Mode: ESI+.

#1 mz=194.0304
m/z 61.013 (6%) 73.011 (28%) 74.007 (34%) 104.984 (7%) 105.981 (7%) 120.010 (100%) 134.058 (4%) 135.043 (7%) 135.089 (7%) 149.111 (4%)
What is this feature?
Best ion formula, uncertain: C6H12NO2S2+. The call may need more than this one scan. It comes off at 0.7 min.

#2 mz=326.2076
m/z 70.066 (21%)[C4H8N+] 71.069 (3%) 86.097 (6%)[C5H12N+] 98.058 (3%) 116.071 (22%)[C5H10NO2+] 120.083 (7%) 127.037 (4%) 132.078 (7%)[C4H10N3O2+ loss of C12H18O2] 142.086 (2%) 162.086 (5%) 166.086 (3%) 183.147 (4%) 191.082 (3%) 198.092 (5%)[C13H12NO+ loss of C3H16N2O3] 211.147 (5%) 213.123 (100%)[C10H17N2O3+ loss of C6H11NO] 214.125 (10%) 244.098 (7%) 262.107 (3%) 264.122 (11%) 292.118 (5%) 310.126 (3%)
Identity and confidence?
Ion C16H28N3O4+, likely [M+H]+ of C16H27N3O4; structure open. Class: Polypeptides. A better scan would help confirm this. Confidence 0.93. It comes off at 0.8 min.
Chance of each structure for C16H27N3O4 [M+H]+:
  Ile-Pro-Pro, CCC(C)C(N)C(=O)N1CCCC1C(=O)N1CCCC1C(=O)O 22%
  Leu-Pro-Pro, CC(C)CC(N)C(=O)N1CCCC1C(=O)N1CCCC1C(=O)O 17%
  something else 61%

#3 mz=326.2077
m/z 70.066 (15%)[C4H8N+] 86.096 (11%)[C5H12N+] 98.061 (3%) 116.070 (23%) 127.036 (3%) 132.081 (3%) 145.050 (2%) 174.087 (2%) 183.149 (7%)[C10H19N2O+ loss of C6H9NO3] 211.141 (6%) 213.123 (100%)[C10H17N2O3+ loss of C6H11NO] 214.127 (10%) 244.099 (2%) 264.123 (2%) 269.145 (2%) 310.130 (3%)
Best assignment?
Tentatively Ile-Pro-Pro, CCC(C)C(N)C(=O)N1CCCC1C(=O)N1CCCC1C(=O)O or a related isomer (C16H27N3O4, [M+H]+). Class: Polypeptides. Confidence 0.52. It comes off at 0.8 min.
Chance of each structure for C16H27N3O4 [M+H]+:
  Ile-Pro-Pro, CCC(C)C(N)C(=O)N1CCCC1C(=O)N1CCCC1C(=O)O 34%
  Leu-Pro-Pro, CC(C)CC(N)C(=O)N1CCCC1C(=O)N1CCCC1C(=O)O 30%
  something else 36%

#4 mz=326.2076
m/z 70.066 (14%)[C4H8N+] 86.097 (9%)[C5H12N+] 98.060 (5%)[C5H8NO+] 116.071 (16%)[C5H10NO2+] 183.154 (4%) 213.124 (100%)[C10H17N2O3+ loss of C6H11NO] 214.125 (10%)
Which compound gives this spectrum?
Tentatively Ile-Pro-Pro, CCC(C)C(N)C(=O)N1CCCC1C(=O)N1CCCC1C(=O)O or a related isomer (C16H27N3O4, [M+H]+). Confidence 0.52. It comes off at 1.2 min.
Chance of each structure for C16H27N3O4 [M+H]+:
  Ile-Pro-Pro, CCC(C)C(N)C(=O)N1CCCC1C(=O)N1CCCC1C(=O)O 34%
  Leu-Pro-Pro, CC(C)CC(N)C(=O)N1CCCC1C(=O)N1CCCC1C(=O)O 30%
  something else 36%

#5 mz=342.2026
m/z 86.096 (10%)[C5H12N+] 114.065 (15%) 116.068 (7%) 119.049 (10%)[C8H7O+] 140.080 (10%) 147.046 (15%) 150.066 (5%)[C7H8N3O+ loss of C9H20O4] 165.055 (5%)[C9H9O3+ loss of C7H19N3O2] 168.079 (17%)[C9H12O3+•] 189.133 (5%) 199.175 (5%) 211.143 (5%) 235.141 (7%) 248.177 (7%) 250.196 (5%) 252.168 (5%) 278.186 (100%)[C15H24N3O2+ loss of CH2O2 + H2O] 279.190 (24%) 280.171 (7%) 288.170 (21%)[C16H22N3O2+ loss of 3 H2O] 289.175 (5%) 296.192 (12%) 306.183 (37%) 307.185 (11%) 324.192 (62%)[C16H26N3O4+ loss of H2O] 325.193 (8%) 342.203 (71%)[C16H28N3O5+ precursor]
Best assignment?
Best ion formula, uncertain: C16H28N3O5+. Confidence 0.60. It comes off at 3.3 min.

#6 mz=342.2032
m/z 86.097 (14%)[C5H12N+] 114.065 (19%) 136.059 (7%) 137.062 (11%) 140.083 (7%)[C6H10N3O+] 147.043 (12%)[C9H7O2+ loss of C7H21N3O3] 149.097 (6%) 168.076 (18%)[C7H10N3O2+ loss of C9H18O3] 193.119 (5%)[C7H17N2O4+ loss of C9H11NO] 248.175 (7%) 260.177 (5%) 278.187 (100%)[C15H24N3O2+ loss of CH2O2 + H2O] 279.194 (12%)[C15H25N3O2+•] 280.169 (9%) 288.167 (6%) 296.204 (9%) 306.181 (39%)[C16H24N3O3+ loss of 2 H2O] 324.190 (68%) 325.195 (7%) 342.202 (53%)[C16H28N3O5+ precursor]
What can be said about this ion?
Best ion formula, uncertain: C16H28N3O5+. Confidence 0.60. It comes off at 3.4 min.

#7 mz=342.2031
m/z 70.066 (5%) 86.098 (4%) 111.054 (2%) 114.066 (100%)[C4H8N3O+] 115.068 (5%) 122.073 (3%) 137.062 (4%) 150.068 (4%) 151.078 (4%) 154.099 (2%) 167.079 (2%) 177.092 (7%) 183.148 (3%) 193.128 (2%) 211.137 (2%) 229.160 (3%) 235.144 (2%) 248.176 (3%) 260.177 (3%) 278.189 (13%) 279.194 (3%) 288.171 (10%)[C16H22N3O2+ loss of 3 H2O] 289.172 (2%) 294.180 (2%) 306.182 (23%)[C16H24N3O3+ loss of 2 H2O] 307.188 (5%) 322.172 (4%) 324.193 (39%)[C16H26N3O4+ loss of H2O] 325.196 (10%) 340.185 (4%) 342.202 (38%)[C16H28N3O5+ precursor]
What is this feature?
Best ion formula, uncertain: C16H28N3O5+. This ion alone may not settle the call. Confidence 0.51. It comes off at 3.6 min.

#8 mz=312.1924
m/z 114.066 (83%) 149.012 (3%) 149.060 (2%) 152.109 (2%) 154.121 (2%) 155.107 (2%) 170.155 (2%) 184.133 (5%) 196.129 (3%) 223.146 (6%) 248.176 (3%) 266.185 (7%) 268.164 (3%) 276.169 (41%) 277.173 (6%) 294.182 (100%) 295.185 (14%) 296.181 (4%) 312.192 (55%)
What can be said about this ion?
Neutral losses: H2O to 294.182. By mass alone: 114.066 C4H8N3O+. It comes off at 3.6 min.

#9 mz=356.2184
m/z 91.056 (10%) 105.070 (7%)[C8H9+] 114.065 (25%)[C4H8N3O+] 119.000 (6%) 119.050 (8%)[C8H7O+] 122.071 (12%)[C6H8N3+] 137.058 (45%)[C6H7N3O+•] 138.062 (7%) 146.096 (7%)[C10H12N+] 147.120 (9%) 150.064 (8%) 164.070 (59%)[C9H10NO2+ loss of C8H20N2O3] 165.076 (10%) 168.074 (15%) 193.122 (9%)[C12H17O2+ loss of C5H13N3O3] 220.099 (6%) 220.133 (38%)[C13H18NO2+ loss of C4H12N2O3] 232.182 (9%)[C14H22N3+ loss of C3H8O5] 235.147 (8%) 248.176 (19%)[C14H22N3O+ loss of C3H8O4] 260.174 (14%) 278.185 (100%) 279.188 (26%) 280.166 (7%)[C14H22N3O3+ loss of C3H8O2] 288.171 (14%)[C16H22N3O2+ loss of CH8O3] 300.125 (17%) 306.182 (80%)[C16H24N3O3+ loss of CH6O2] 307.186 (12%) 324.191 (57%)[C16H26N3O4+ loss of CH4O] 325.196 (16%) 338.210 (17%) 356.216 (45%)[C17H30N3O5+ precursor]
Best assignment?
Ion C17H30N3O5+, likely [M+H]+ of C17H29N3O5; structure open. Confidence 0.88. It comes off at 3.9 min.

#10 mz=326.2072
m/z 114.065 (8%) 121.064 (2%) 121.101 (4%) 135.117 (5%)[C10H15+ loss of C6H13N3O4] 137.059 (2%) 137.097 (3%) 154.126 (2%) 163.113 (3%) 178.085 (3%) 179.117 (3%) 181.121 (2%) 184.134 (5%)[C10H18NO2+ loss of C6H10N2O2] 196.129 (3%) 205.136 (4%) 213.146 (2%) 223.144 (5%)[C12H19N2O2+ loss of C4H9NO2] 234.074 (3%) 266.185 (5%) 276.170 (30%) 277.173 (5%) 280.194 (3%) 294.182 (100%)[C15H24N3O3+ loss of CH4O] 295.183 (16%) 326.207 (8%)[C16H28N3O4+ precursor]
What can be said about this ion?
Best ion formula, uncertain: C16H28N3O4+. Confidence 0.59. It comes off at 4.0 min.

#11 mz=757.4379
m/z 85.029 (10%)[C4H5O2+] 91.044 (7%) 95.087 (6%) 115.041 (7%) 115.075 (12%)[C6H11O2+] 127.037 (11%) 145.051 (19%) 161.131 (14%) 163.063 (12%) 167.107 (12%)[C10H15O2+] 195.030 (8%)[C9H7O5+] 253.195 (40%)[C19H25+] 254.199 (10%) 269.193 (9%) 271.059 (21%) 271.207 (66%)[C19H27O+] 272.060 (6%) 272.210 (17%) 273.212 (8%) 287.200 (15%)[C19H27O2+] 289.215 (63%) 290.218 (12%) 339.069 (6%) 397.309 (6%) 415.320 (6%)[C27H43O3+] 451.270 (100%)[C25H39O7+] 452.271 (37%) 453.275 (9%) 578.381 (8%) 593.368 (12%)[C33H53O9+ loss of C6H12O5] 595.382 (53%) 596.391 (22%)[C33H56O9+•] 635.765 (7%) 757.441 (35%)[C39H65O14+ precursor]
Identity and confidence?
Tentatively CC1CCC2(OC1)OC1CC3C4CC(OC5OC(CO)C(OC6OC(CO)C(O)C(O)C6O)C(O)C5O)C5CC(O)CCC5(C)C4CCC3(C)C1C2C or a related isomer (C39H64O14, [M+H]+). Class: Steroids and steroid derivatives. Confidence 0.51. It comes off at 4.2 min.

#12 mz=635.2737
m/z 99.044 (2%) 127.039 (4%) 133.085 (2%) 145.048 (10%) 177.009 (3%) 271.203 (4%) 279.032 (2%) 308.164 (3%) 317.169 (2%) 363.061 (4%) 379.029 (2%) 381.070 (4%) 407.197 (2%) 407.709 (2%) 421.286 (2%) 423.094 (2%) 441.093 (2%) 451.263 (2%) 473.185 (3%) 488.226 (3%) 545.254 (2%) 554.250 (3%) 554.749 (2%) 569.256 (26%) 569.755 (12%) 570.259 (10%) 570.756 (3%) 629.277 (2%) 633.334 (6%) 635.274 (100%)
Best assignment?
Best ion formula, uncertain: C33H39N4O9+. A better scan would help confirm this. It comes off at 4.2 min.

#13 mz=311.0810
m/z 92.050 (19%)[C6H6N+] 108.045 (37%)[C6H6NO+] 109.047 (2%) 110.060 (4%) 125.058 (3%) 127.050 (4%) 141.053 (4%) 154.061 (12%)[C6H8N3O2+ loss of C6H7NO2S] 155.069 (9%) 156.011 (39%)[C6H6NO2S+ loss of C6H9N3O2] 156.077 (100%)[C6H10N3O2+ loss of C6H5NO2S] 157.014 (3%) 157.080 (7%) 173.058 (8%) 218.023 (8%)[C6H8N3O4S+ loss of C6H7N] 230.080 (5%) 245.104 (12%)[C12H13N4O2+ loss of H2O2S] 311.081 (19%)[C12H15N4O4S+ precursor]
Best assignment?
Likely Sulfadimethoxine, COc1cc(NS(=O)(=O)c2ccc(N)cc2)nc(OC)n1 (C12H14N4O4S, [M+H]+). Class: Benzene and substituted derivatives. Confidence 0.79. It comes off at 4.4 min.
Chance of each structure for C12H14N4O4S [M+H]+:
  Sulfadimethoxine, COc1cc(NS(=O)(=O)c2ccc(N)cc2)nc(OC)n1 79%
  sulphamoprine, COc1cc(OC)nc(NS(=O)(=O)c2ccc(N)cc2)n1 9%
  Sulfadoxine, COc1ncnc(NS(=O)(=O)c2ccc(N)cc2)c1OC 5%
  something else 7%

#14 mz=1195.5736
m/z 115.039 (9%)[C5H7O3+] 115.076 (10%)[C6H11O2+] 127.039 (15%)[C6H7O3+] 133.049 (29%)[C5H9O4+] 145.049 (54%)[C6H9O4+] 163.060 (63%)[C6H11O5+] 167.107 (15%)[C10H15O2+] 253.195 (99%)[C19H25+] 254.198 (19%) 255.210 (17%)[C19H27+] 259.082 (25%)[C11H15O7+] 271.206 (88%)[C19H27O+] 272.209 (18%) 273.221 (44%)[C19H29O+] 277.092 (9%)[C11H17O8+] 283.242 (10%)[C21H31+] 295.103 (52%)[C11H19O9+] 325.113 (33%)[C12H21O10+] 397.311 (50%)[C27H41O2+] 398.314 (13%) 399.324 (9%) 415.321 (100%)[C27H43O3+] 416.325 (27%) 417.336 (45%)[C27H45O3+] 418.339 (11%) 433.258 (25%)[C25H37O6+] 435.275 (19%)[C25H39O6+] 559.363 (8%) 577.374 (80%) 578.377 (29%) 579.387 (37%) 580.392 (12%) 739.427 (31%)[C39H63O13+] 740.431 (13%) 741.439 (16%) 1195.573 (35%)[C56H91O27+ precursor]
Annotation?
Tentatively CC1=C(CCC(C)COC2OC(CO)C(O)C(O)C2O)OC2CC3C4CC=C5CC(OC6OC(CO)C(OC7OC(CO)C(O)C(OC8OCC(O)C(O)C8O)C7OC7OC(CO)C(O)C(O)C7O)C(O)C6O)CCC5(C)C4CCC3(C)C12 or a related isomer (C56H90O27, [M+H]+). Class: Steroids and steroid derivatives. Confidence 0.52. It comes off at 4.5 min.
Chance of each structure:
  CC1=C(CCC(C)COC2OC(CO)C(O)C(O)C2O)OC2CC3C4CC=C5CC(OC6OC(CO)C(OC7OC(CO)C(O)C(OC8OCC(O)C(O)C8O)C7OC7OC(CO)C(O)C(O)C7O)C(O)C6O)CCC5(C)C4CCC3(C)C12 as [M+H]+ 40%
  CC(CCC1(O)OC2CC3C4CC=C5CC(OC6OC(CO)C(OC7OC(COC8OCC(O)C(O)C8O)C(OC8OC(CO)C(O)C(O)C8O)C(O)C7O)C(O)C6O)CCC5(C)C4CCC3(C)C2C1C)COC1OC(CO)C(O)C(O)C1O as [M+H-H2O]+ 10%
  something else 50%

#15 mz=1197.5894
m/z 115.039 (11%)[C5H7O3+] 127.039 (14%)[C6H7O3+] 133.049 (22%)[C5H9O4+] 145.049 (50%)[C6H9O4+] 163.060 (68%)[C6H11O5+] 167.106 (15%)[C10H15O2+] 241.070 (10%) 253.195 (92%)[C19H25+] 254.199 (20%) 255.210 (21%) 259.081 (22%)[C11H15O7+] 271.206 (97%)[C19H27O+] 272.209 (17%) 273.221 (45%) 274.224 (9%) 283.242 (10%)[C21H31+] 295.102 (49%)[C11H19O9+] 325.113 (44%)[C12H21O10+] 397.311 (54%)[C27H41O2+] 398.314 (16%) 399.323 (9%) 415.321 (100%)[C27H43O3+] 416.325 (29%) 417.336 (40%)[C27H45O3+] 418.340 (9%) 433.258 (24%)[C25H37O6+] 435.275 (16%)[C25H39O6+] 559.365 (9%) 577.374 (81%) 578.377 (29%) 579.387 (30%) 739.428 (28%)[C39H63O13+] 740.430 (14%) 741.440 (11%)[C39H65O13+] 1195.574 (48%) 1197.586 (28%)[C56H93O27+ precursor]
What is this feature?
Tentatively CC(CCC1(O)OC2CC3C4CC=C5CC(OC6OC(CO)C(OC7OCC(O)C(O)C7O)C(O)C6OC6OC(C)C(O)C(O)C6OC6OC(CO)C(O)C(O)C6O)CCC5(C)C4CCC3(C)C2C1C)COC1OC(CO)C(O)C(O)C1O or a related isomer (C56H92O27, [M+H]+). Class: Steroids and steroid derivatives. Confidence 0.52. It comes off at 4.5 min.

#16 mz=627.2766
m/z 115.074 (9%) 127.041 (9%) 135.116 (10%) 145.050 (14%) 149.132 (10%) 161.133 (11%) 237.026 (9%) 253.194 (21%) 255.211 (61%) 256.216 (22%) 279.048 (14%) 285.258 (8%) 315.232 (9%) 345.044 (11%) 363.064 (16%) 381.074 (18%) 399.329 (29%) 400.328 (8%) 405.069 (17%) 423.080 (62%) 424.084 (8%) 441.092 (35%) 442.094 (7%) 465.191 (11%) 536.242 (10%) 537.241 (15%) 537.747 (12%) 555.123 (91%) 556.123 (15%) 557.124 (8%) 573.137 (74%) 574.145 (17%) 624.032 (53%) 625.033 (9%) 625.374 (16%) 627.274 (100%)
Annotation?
By mass alone: 161.133 C12H17+, 149.132 C11H17+. It comes off at 4.6 min.

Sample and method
Source given for the study: food metagenome
MS platform: maXis
Preparation in this study: Ethanol extraction of food and beverage samples; C18 reversed-phase UHPLC; Bruker maXis Impact Q-TOF; positive polarity LC-MS/MS with ramped collision energies.
Material: food and beverage
Method: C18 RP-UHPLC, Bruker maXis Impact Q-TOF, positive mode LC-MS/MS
Extract: ethanol
Title: Global Foodomics dataset 3500
